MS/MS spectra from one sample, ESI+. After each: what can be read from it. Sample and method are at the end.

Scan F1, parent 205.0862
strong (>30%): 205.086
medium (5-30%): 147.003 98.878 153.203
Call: Best ion formula, uncertain: C12H13O3+. Retention time: 33.4 min.

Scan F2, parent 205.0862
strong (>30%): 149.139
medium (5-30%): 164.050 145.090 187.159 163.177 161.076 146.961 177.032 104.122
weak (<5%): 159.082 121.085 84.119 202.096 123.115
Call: Composition C12H13O3+; not identified further. This scan alone may not settle the call. Much of the strong signal is not assigned to this ion. Retention time: 33.4 min.

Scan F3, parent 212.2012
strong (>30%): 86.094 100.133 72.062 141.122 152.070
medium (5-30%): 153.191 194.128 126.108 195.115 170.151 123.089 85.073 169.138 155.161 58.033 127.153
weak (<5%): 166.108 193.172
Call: Best ion formula, uncertain: C13H26NO+. Much of the strong signal is not assigned to this ion. Retention time: 33.5 min.

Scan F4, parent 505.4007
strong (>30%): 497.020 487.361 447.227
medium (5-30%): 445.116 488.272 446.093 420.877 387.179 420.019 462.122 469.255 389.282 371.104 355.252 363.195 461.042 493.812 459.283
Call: Best ion formula, uncertain: C30H53N2O4+. This scan alone may not settle the call. Retention time: 33.6 min.

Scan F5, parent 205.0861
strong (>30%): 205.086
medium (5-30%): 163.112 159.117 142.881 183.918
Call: Best ion formula, uncertain: C12H13O3+. This scan alone may not settle the call. Retention time: 33.6 min.

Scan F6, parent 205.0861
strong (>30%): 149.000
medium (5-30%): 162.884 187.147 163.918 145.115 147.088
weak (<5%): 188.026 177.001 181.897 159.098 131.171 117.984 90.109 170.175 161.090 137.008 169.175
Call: Best ion formula, uncertain: C12H13O3+. This scan alone may not settle the call. Much of the strong signal is not assigned to this ion. Retention time: 33.6 min.

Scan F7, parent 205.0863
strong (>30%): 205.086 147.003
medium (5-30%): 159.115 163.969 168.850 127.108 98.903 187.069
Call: Best ion formula, uncertain: C12H13O3+. This scan alone may not settle the call. Retention time: 33.8 min.

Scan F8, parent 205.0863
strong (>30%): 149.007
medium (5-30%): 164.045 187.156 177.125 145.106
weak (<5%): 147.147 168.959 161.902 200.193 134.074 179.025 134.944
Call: Best ion formula, uncertain: C12H13O3+. This scan alone may not settle the call. Much of the strong signal is not assigned to this ion. Retention time: 33.8 min.

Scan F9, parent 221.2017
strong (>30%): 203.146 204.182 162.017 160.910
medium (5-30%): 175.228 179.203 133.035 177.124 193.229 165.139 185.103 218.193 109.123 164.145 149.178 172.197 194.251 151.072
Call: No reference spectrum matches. No formula scored well. Neutral losses: C4H8 to 165.139. By mass alone: 165.139 C10H17N2+. Retention time: 33.8 min.

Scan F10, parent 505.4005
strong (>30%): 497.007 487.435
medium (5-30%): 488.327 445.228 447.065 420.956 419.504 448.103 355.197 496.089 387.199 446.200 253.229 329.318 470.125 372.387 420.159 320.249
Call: Best ion formula, uncertain: C30H53N2O4+. This scan alone may not settle the call. Much of the strong signal is not assigned to this ion. Retention time: 33.9 min.

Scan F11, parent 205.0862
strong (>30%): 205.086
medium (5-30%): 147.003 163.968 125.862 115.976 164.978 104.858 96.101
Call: Best ion formula, uncertain: C12H13O3+. This scan alone may not settle the call. Retention time: 34.0 min.

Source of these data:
Species: Homo sapiens
Mass spectrometer: LTQ Velos ETD
Method: lipidomics LC-MS/MS positive mode
Clinical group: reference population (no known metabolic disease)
Material: cerebrospinal fluid
Title: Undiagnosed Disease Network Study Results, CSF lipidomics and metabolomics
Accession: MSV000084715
